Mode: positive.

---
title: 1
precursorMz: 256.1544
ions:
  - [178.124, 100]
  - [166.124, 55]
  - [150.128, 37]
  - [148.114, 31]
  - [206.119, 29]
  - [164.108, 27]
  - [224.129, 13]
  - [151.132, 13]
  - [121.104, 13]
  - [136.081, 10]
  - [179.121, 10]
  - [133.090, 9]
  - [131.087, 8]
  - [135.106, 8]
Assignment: Tentative composition C13H22NO4+. Eluted at 232 s.
Peak formulas, by exact mass: 131.087 = C10H11+; 148.114 = C10H14N+; 150.128 = C10H16N+; 164.108 = C10H14NO+ (C3H8O3 lost); 166.124 = C10H16NO+ (C3H6O3 lost); 178.124 = C11H16NO+ (C2H6O3 lost); 206.119 = C12H16NO2+ (CH6O2 lost); 224.129 = C12H18NO3+ (CH4O lost)

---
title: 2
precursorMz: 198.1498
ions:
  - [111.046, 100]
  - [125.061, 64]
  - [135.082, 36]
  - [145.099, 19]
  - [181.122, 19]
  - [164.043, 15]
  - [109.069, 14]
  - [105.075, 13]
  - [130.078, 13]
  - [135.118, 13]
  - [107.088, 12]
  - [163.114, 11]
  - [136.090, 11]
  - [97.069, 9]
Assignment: Tentative composition C11H20NO2+. Eluted at 237 s.
Peak formulas, by exact mass: 111.046 = C6H7O2+ (C5H13N lost); 125.061 = C7H9O2+ (C4H11N lost); 135.082 = C9H11O+ (C2H9NO lost); 135.118 = C10H15+ (CH5NO2 lost); 181.122 = C11H17O2+ (NH3 lost)

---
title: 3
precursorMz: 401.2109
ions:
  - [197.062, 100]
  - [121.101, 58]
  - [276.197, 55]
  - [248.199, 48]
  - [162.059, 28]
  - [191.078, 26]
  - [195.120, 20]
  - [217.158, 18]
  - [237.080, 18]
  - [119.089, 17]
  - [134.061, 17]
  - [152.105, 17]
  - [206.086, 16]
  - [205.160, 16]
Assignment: Formula: undetermined. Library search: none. Eluted at 240 s.

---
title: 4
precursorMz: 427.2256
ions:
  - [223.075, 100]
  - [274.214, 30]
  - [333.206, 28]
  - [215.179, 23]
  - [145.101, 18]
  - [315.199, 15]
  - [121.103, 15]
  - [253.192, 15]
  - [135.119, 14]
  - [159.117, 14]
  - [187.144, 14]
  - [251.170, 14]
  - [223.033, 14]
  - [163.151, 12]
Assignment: Low-mass fragments fit 135.119 C10H15+, 121.103 C9H13+. Tentative formulas, best first: C21H35N2O5S+ 0.11. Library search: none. Eluted at 259 s.

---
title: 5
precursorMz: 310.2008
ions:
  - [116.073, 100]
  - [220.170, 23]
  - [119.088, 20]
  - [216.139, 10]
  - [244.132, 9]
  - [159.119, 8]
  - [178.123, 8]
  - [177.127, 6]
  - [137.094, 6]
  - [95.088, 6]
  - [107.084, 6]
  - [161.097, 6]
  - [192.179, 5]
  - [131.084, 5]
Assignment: C17H28NO4+; most likely C17H27NO4 as [M+H]+. No structure assigned. Much of the strong signal is not assigned to this ion. Eluted at 259 s.

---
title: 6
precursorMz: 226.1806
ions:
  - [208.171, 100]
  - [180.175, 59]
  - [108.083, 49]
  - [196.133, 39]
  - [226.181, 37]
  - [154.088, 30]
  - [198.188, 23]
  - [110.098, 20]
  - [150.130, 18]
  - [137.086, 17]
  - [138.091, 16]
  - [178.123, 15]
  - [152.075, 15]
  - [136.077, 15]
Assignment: Tentative composition C13H24NO2+. Eluted at 261 s.
Peak formulas, by exact mass: 110.098 = C7H12N+; 138.091 = C8H12NO+ (C5H12O lost); 154.088 = C8H12NO2+ (C5H12 lost); 178.123 = C11H16NO+ (C2H8O lost); 180.175 = C12H22N+ (CH2O2 lost); 196.133 = C11H18NO2+ (C2H6 lost); 208.171 = C13H22NO+ (H2O lost); 226.181 = C13H24NO2+ (precursor)

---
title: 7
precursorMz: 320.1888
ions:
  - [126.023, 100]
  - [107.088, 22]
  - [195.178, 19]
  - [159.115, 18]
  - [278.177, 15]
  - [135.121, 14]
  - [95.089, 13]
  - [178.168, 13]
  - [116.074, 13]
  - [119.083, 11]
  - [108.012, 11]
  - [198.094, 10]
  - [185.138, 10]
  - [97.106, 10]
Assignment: C15H30NO4S+; most likely C15H29NO4S as [M+H]+. No structure assigned. Eluted at 263 s.

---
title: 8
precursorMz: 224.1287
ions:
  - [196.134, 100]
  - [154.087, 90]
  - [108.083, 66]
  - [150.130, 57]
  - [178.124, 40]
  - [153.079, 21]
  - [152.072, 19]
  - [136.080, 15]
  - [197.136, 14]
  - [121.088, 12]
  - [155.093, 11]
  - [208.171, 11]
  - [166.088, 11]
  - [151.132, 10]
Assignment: Tentative composition C12H18NO3+. Eluted at 265 s.
Peak formulas, by exact mass: 150.130 = C10H16N+ (C2H2O3 lost); 152.072 = C8H10NO2+ (C4H8O lost); 154.087 = C8H12NO2+ (C4H6O lost); 166.088 = C9H12NO2+ (C3H6O lost); 178.124 = C11H16NO+ (CH2O2 lost); 196.134 = C11H18NO2+ (CO lost)

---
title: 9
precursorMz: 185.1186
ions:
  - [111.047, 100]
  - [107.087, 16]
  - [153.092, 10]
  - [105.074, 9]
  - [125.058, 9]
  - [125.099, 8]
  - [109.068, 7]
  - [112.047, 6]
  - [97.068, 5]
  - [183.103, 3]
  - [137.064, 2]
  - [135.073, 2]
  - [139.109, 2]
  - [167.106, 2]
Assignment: Tentative composition C10H17O3+. This scan alone may not settle the call. Much of the strong signal is not assigned to this ion. Eluted at 268 s.

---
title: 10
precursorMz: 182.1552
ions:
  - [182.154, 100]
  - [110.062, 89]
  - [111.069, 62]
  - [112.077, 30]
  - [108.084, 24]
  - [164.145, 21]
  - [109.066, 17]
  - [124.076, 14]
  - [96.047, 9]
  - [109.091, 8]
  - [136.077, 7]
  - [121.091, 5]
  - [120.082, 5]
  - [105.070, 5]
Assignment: Tentative composition C11H20NO+. Eluted at 276 s.
Peak formulas, by exact mass: 105.070 = C8H9+ (C3H11NO lost); 109.066 = C7H9O+ (C4H11N lost); 112.077 = C6H10NO+ (C5H10 lost); 120.082 = C8H10N+ (C3H10O lost); 124.076 = C7H10NO+ (C4H10 lost); 164.145 = C11H18N+ (H2O lost); 182.154 = C11H20NO+ (precursor)
Possible structures for C11H19NO [M+H]+ (probability): 4-Hexyl-2,5-dimethyloxazole, CCCCCCc1nc(C)oc1C, p=0.23; 2-hexyl-4,5-dimethyloxazole, CCCCCCc1nc(C)c(C)o1, p=0.07; something else, p=0.70

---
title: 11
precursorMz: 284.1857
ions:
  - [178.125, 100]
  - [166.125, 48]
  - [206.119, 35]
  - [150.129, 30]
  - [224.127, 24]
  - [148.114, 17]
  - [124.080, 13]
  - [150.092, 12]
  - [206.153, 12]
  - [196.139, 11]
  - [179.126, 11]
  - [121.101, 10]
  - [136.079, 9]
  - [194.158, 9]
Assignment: Tentative composition C15H26NO4+. Much of the strong signal is not assigned to this ion. Eluted at 283 s.

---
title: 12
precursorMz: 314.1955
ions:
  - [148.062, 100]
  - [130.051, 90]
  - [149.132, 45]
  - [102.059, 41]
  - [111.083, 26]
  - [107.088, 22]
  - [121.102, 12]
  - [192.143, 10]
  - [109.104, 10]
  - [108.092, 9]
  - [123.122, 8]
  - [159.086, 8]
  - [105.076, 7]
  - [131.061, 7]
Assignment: C16H28NO5+; most likely C16H27NO5 as [M+H]+. No structure assigned. Class: Carboxylic acids and derivatives. Eluted at 284 s.
Peak formulas, by exact mass: 121.102 = C9H13+; 130.051 = C5H8NO3+; 148.062 = C5H10NO4+; 149.132 = C11H17+

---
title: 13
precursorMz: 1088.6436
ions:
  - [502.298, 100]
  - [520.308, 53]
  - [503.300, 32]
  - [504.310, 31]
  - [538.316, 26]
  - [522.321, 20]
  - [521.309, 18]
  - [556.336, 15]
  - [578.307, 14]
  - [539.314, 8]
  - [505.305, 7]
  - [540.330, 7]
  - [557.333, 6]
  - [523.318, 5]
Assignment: Tentative composition C58H99NNaO12S2+. Another ion of the same compound would help confirm this. Eluted at 286 s.

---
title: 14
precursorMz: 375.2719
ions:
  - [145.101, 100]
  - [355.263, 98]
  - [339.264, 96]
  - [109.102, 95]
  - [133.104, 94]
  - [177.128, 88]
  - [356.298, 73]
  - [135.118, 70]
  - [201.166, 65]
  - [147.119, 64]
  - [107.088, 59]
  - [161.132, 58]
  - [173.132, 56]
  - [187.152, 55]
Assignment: Low-mass fragments fit 135.118 C10H15+, 109.102 C8H13+. Formula: undetermined. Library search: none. Eluted at 310 s.

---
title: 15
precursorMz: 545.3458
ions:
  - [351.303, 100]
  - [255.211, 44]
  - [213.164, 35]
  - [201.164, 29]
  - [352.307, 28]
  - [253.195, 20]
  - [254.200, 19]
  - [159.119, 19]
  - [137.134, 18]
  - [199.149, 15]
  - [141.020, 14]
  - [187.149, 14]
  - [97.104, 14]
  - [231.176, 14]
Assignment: Low-mass fragments fit 137.134 C10H17+. Formula: undetermined. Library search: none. Eluted at 325 s.

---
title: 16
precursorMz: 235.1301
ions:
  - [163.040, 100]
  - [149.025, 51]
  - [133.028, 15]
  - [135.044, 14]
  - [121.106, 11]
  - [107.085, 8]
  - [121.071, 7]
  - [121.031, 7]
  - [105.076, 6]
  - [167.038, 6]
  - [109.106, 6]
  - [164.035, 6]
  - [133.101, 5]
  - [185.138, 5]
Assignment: Composition C12H20NaO3+; not identified further. Another ion of the same compound would help confirm this. Much of the strong signal is not assigned to this ion. Eluted at 327 s.

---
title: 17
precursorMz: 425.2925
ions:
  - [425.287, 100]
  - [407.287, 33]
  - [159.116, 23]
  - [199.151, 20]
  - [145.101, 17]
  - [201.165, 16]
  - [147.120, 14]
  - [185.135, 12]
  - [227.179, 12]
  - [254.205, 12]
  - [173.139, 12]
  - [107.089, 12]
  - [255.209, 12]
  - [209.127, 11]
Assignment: Mass differences fit H2O to 407.287. Formula: undetermined. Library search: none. Eluted at 342 s.

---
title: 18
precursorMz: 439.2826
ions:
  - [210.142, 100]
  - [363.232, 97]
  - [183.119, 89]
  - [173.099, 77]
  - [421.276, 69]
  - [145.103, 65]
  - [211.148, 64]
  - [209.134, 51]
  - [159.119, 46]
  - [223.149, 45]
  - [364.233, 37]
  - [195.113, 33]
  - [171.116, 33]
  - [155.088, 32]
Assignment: Tentative composition C28H39O4+. Eluted at 355 s.
Peak formulas, by exact mass: 145.103 = C11H13+; 171.116 = C13H15+; 183.119 = C14H15+; 209.134 = C16H17+; 211.148 = C16H19+; 223.149 = C17H19+; 363.232 = C25H31O2+ (C3H8O2 lost); 421.276 = C28H37O3+ (H2O lost)

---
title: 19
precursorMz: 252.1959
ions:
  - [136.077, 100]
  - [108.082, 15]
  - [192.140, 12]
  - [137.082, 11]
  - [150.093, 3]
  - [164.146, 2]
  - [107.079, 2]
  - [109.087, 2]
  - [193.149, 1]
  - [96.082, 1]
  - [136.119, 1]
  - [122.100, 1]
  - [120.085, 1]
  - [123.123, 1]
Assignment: Tentative composition C15H26NO2+. Eluted at 356 s.
Peak formulas, by exact mass: 108.082 = C7H10N+; 136.077 = C8H10NO+; 192.140 = C12H18NO+ (C3H8O lost)

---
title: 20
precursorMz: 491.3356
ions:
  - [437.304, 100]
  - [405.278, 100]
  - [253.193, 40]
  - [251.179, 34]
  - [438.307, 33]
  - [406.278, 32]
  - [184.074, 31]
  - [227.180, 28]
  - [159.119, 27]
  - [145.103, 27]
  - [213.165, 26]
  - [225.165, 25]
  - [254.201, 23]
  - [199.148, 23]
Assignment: Mass differences fit 3 H2O to 437.304. Formula: undetermined. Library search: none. Eluted at 357 s.

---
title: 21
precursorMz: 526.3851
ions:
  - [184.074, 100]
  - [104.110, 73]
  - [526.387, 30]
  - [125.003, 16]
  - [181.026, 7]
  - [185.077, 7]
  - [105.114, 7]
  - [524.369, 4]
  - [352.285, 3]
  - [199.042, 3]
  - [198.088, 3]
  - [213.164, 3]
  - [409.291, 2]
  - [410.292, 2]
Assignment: C26H57NO7P+; most likely C26H56NO7P as [M+H]+. No structure assigned. Class: Glycerophospholipids. Eluted at 365 s.
Peak formulas, by exact mass: 181.026 = C5H10O5P+; 184.074 = C5H15NO4P+; 526.387 = C26H57NO7P+ (precursor)
Possible structures for C26H56NO7P [M+H]+ (probability): CCCCCCCCCCCCCCCCOCC(COP(=O)([O-])OCC[N+](C)(C)C)OCCO (in silico), p=0.14; 1-O-(1-hydroxyoctadecyl)-glycero-3-phosphocholine, CCCCCCCCCCCCCCCCCC(O)OCC(O)COP(=O)([O-])OCC[N+](C)(C)C, p=0.10; CCCCCCCCCCCCCCC(CCOCC(O)COP(=O)([O-])OCC[N+](C)(C)C)OC, p=0.09; CCCCCCCCCCCCCCCCOCCOCC(O)COP(=O)([O-])OCC[N+](C)(C)C (in silico), p=0.04; something else, p=0.63

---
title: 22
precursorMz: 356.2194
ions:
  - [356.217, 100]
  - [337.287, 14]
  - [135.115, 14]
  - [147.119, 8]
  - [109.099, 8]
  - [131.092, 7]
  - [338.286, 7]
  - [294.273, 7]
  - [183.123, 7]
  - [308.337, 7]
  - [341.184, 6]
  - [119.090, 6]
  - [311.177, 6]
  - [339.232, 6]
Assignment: Composition C20H31NNaO3+; not identified further. Another ion of the same compound would help confirm this. Eluted at 374 s.

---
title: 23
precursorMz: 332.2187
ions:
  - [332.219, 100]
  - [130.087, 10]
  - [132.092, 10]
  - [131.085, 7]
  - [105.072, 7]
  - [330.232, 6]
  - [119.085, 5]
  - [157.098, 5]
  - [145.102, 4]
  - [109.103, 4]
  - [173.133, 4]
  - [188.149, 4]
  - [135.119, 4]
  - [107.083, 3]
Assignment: Low-mass fragments fit 145.102 C11H13+, 109.103 C8H13+. Formula: undetermined. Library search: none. Eluted at 377 s.

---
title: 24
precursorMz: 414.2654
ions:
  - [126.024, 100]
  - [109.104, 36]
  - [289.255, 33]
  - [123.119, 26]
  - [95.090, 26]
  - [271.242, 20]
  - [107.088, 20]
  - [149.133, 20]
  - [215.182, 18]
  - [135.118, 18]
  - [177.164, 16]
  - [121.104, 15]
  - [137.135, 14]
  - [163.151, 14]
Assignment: Composition C22H40NO4S+; not identified further. Much of the strong signal is not assigned to this ion. Eluted at 379 s.

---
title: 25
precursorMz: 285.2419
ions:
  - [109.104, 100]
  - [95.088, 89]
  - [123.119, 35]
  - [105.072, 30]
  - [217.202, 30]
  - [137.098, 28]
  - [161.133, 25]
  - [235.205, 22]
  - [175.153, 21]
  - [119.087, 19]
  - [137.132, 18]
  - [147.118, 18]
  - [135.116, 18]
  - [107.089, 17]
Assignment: Low-mass fragments fit 123.119 C9H15+. Formula: undetermined. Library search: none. Eluted at 379 s.

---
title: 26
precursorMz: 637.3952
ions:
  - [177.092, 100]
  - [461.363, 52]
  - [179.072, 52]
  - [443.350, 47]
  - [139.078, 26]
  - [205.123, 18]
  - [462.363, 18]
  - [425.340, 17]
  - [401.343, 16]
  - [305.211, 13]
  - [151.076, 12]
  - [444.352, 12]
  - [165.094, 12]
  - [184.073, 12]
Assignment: Tentative composition C35H57O10+. Eluted at 386 s.
Peak formulas, by exact mass: 151.076 = C9H11O2+; 177.092 = C11H13O2+; 179.072 = C10H11O3+; 205.123 = C13H17O2+; 305.211 = C19H29O3+; 401.343 = C27H45O2+; 425.340 = C29H45O2+; 443.350 = C29H47O3+; 461.363 = C29H49O4+

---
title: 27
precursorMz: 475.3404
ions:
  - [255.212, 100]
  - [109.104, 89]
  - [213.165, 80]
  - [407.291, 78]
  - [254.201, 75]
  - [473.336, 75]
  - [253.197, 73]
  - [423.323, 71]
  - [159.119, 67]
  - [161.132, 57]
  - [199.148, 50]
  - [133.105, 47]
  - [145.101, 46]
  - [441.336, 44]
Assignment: Tentative composition C29H47O5+. Eluted at 400 s.

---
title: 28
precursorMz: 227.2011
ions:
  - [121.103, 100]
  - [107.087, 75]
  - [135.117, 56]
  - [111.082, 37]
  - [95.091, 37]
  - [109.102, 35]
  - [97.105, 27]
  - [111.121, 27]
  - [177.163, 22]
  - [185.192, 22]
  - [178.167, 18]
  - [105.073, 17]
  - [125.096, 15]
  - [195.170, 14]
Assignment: C14H27O2+; most likely C14H26O2 as [M+H]+. No structure assigned. Eluted at 432 s.
Peak formulas, by exact mass: 107.087 = C8H11+; 109.102 = C8H13+; 111.082 = C7H11O+; 121.103 = C9H13+; 125.096 = C8H13O+; 185.192 = C12H25O+ (C2H2O lost)

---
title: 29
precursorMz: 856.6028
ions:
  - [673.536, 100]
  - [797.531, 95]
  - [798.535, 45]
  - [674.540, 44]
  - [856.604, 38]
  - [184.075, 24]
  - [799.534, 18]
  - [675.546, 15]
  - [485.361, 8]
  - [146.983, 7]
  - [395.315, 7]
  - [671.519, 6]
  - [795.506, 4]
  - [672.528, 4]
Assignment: Tentative composition C49H88KNO6P+. Another ion of the same compound would help confirm this. Eluted at 448 s.
Peak formulas, by exact mass: 797.531 = C46H79KO6P+ (C3H9N lost); 856.604 = C49H88KNO6P+ (precursor)

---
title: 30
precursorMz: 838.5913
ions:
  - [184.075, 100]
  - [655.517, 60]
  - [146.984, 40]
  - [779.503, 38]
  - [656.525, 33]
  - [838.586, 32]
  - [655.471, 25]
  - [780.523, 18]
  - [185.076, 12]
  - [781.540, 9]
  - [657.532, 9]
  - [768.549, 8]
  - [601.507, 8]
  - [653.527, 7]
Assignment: Tentative composition C47H85NO9P+. Class: Glycerophospholipids. Eluted at 521 s.
Peak formulas, by exact mass: 146.984 = C4H4O4P+; 655.471 = C37H68O7P+; 780.523 = C43H75NO9P+ (C4H10 lost); 781.540 = C44H78O9P+ (C3H7N lost)

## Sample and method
Source given for the study: animalia
Acquired on: maXis
Preparation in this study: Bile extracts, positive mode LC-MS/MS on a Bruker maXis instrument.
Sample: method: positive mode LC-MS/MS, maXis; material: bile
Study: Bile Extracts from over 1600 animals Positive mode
